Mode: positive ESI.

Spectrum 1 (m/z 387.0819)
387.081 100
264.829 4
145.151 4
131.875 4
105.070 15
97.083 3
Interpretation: Tentative composition C17H20N2NaO3S2+. Another ion of the same compound would help confirm this. Observed at 4.9 min.

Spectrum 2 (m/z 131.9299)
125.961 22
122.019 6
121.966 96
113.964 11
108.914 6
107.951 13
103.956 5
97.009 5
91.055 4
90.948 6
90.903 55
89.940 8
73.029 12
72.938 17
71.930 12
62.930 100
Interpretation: Reads as inorganic or metal-containing ion. (p = 0.80). Observed at 5.5 min.

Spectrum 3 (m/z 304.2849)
304.284 100 C17H38NO3+ (precursor)
226.894 22
164.170 7
122.081 77 C4H12NO3+
114.948 6
90.977 8
85.101 17 C6H13+
80.948 11
76.022 7
74.060 38 C3H8NO+
72.951 6
71.086 26 C5H11+
60.045 8 C2H6NO+
58.066 28 C3H8N+
57.070 19 C4H9+
56.050 18 C3H6N+
Interpretation: Ion C17H38NO3+, likely [M+H]+ of C17H37NO3; structure open. (p = 0.77). Observed at 5.4 min.
Ranked candidates for C17H37NO3 [M+H]+: N,N-bis(2-hydroxyethyl)tridecan-1-amine oxide, CCCCCCCCCCCCC[N+]([O-])(CCO)CCO: 51%; CCCCCCCCCCCC(C)[N+]([O-])(CCO)CCO (in silico): 3%; none of these: 46%

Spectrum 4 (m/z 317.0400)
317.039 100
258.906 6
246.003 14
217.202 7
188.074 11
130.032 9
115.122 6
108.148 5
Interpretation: Tentative composition C13H14N2NaO2S2+. Another ion of the same compound would help confirm this. Observed at 4.9 min.

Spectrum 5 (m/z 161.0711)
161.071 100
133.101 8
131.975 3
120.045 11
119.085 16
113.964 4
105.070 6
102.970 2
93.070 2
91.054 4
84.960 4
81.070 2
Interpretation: Composition C9H9N2O+; not identified further. Observed at 5.0 min.

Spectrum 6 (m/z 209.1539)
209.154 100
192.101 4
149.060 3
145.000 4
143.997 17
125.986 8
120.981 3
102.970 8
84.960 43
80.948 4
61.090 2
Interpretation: Composition C13H21O2+; not identified further. This scan alone may not settle the call. Observed at 5.6 min.

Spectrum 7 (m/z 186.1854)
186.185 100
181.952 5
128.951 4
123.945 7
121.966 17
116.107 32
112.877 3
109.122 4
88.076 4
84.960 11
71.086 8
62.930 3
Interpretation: Ion C11H24NO+, likely [M+H]+ of C11H23NO; structure open. Observed at 5.5 min.

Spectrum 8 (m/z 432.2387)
221.938 5
151.162 5
121.065 28 C8H9O+
105.070 100 C8H9+
80.948 11
69.034 5 C4H5O+
Interpretation: Tentative composition C24H34NO6+. (p = 0.85). Observed at 5.1 min.

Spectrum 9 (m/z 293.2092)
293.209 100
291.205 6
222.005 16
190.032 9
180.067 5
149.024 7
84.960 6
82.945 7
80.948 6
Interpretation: Tentative composition C16H30NaO3+. Another ion of the same compound would help confirm this. Observed at 5.4 min.

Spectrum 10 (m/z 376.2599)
376.260 100 C21H34N3O3+ (precursor)
302.187 16 C17H24N3O2+
293.186 9 C16H25N2O3+
292.203 5 C16H26N3O2+
275.175 3 C16H23N2O2+
209.129 6 C11H17N2O2+
80.948 11
76.937 3
63.949 2
57.070 13 C4H9+
Interpretation: Likely CC(C)(C)C(=O)Nc1cc(NC(=O)C(C)(C)C)cc(NC(=O)C(C)(C)C)c1 (C21H33N3O3, [M+H]+). (p = 0.73). Observed at 5.3 min.
Ranked candidates for C21H33N3O3 [M+H]+: CC(C)(C)C(=O)Nc1cc(NC(=O)C(C)(C)C)cc(NC(=O)C(C)(C)C)c1: 73%; none of these: 27%

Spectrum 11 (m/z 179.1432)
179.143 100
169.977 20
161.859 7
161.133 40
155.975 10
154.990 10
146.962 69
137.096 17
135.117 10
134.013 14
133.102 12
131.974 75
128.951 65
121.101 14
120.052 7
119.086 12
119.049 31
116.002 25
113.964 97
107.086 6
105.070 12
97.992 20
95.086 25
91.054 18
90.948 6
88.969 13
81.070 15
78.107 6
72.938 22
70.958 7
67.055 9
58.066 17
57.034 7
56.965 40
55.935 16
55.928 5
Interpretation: Tentative composition C12H19O+. Much of the strong signal is not assigned to this ion. Observed at 5.5 min.

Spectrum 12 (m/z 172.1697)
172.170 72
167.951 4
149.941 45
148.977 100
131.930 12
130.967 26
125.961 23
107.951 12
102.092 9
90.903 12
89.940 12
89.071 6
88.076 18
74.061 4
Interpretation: Tentative composition C10H22NO+. Much of the strong signal is not assigned to this ion. Observed at 5.1 min.

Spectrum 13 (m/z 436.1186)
436.118 28 C20H26N3O2S3+ (precursor)
296.060 7
295.057 100 C13H15N2O2S2+
277.048 4 C13H13N2OS2+
261.070 5 C13H13N2O2S+
230.067 18 C10H16NOS2+
224.021 12 C10H10NOS2+
222.004 5 C10H8NOS2+
190.032 83 C10H8NOS+
173.071 4 C10H9N2O+
142.069 25 C7H12NS+
142.033 9 C6H8NOS+
80.948 5
Interpretation: Ion C20H26N3O2S3+, likely [M+H]+ of C20H25N3O2S3; structure open. (p = 0.73). Observed at 5.6 min.
Ranked candidates for C20H25N3O2S3 [M+H]+: C=CC1(C)CSC(CC(O)C2CSC(C3CSC(c4ccccc4O)=N3)N2)=N1 (in silico): 13%; C=C1CSC(C(C)(C)C(O)C2CSC(C3CSC(c4ccccc4O)=N3)N2)=N1 (in silico): 5%; none of these: 82%

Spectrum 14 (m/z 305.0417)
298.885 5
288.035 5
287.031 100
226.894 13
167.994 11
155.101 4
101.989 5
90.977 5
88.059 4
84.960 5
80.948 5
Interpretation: Neutral losses: H2O to 287.031. Candidate ion formulas, none certain: C14H13N2O2S2+ (score 0.17, explains 42%). Observed at 5.1 min.

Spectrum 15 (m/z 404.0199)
404.019 31 C17H14N3O3S3+ (precursor)
360.030 6 C16H14N3OS3+
358.015 6 C16H12N3OS3+
303.975 5
302.972 100 C13H7N2OS3+
286.010 7 C13H8N3OS2+
90.977 5
82.945 4
80.948 15
73.011 15 C3H5S+
Interpretation: Ion C17H14N3O3S3+, likely [M+H]+ of C17H13N3O3S3; structure open. (p = 0.73). Observed at 5.5 min.
Ranked candidates for C17H13N3O3S3 [M+H]+: CC1(C(=O)O)CSC(c2csc(-c3csc(-c4ccccc4O)n3)n2)=N1 (in silico): 15%; none of these: 85%

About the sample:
Mass spectrometer: Q Exactive
Study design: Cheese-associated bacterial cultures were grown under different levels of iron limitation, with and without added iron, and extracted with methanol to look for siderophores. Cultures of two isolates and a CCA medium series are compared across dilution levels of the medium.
Run type: standard
Treatment: iron added
Data set: Cheese culture extracts 20190516
